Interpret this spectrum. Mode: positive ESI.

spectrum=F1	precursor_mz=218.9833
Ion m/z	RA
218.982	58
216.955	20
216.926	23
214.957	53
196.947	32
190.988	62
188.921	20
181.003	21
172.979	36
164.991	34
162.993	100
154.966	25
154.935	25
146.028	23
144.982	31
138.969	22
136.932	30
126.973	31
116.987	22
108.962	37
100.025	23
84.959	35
Reads as inorganic or metal-containing ion. This scan alone may not settle the call. Confidence 0.78. Retention 0.2 min.

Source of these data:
Sample origin: Ceratotherium simum simum
MS platform: maXis
Study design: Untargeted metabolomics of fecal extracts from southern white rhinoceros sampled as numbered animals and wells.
Material: feces
Method: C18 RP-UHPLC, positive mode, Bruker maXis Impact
Extract: methanol
Data set: SD Zoo - TheWilds - Maxis
Tags: Rhino, fecal
MassIVE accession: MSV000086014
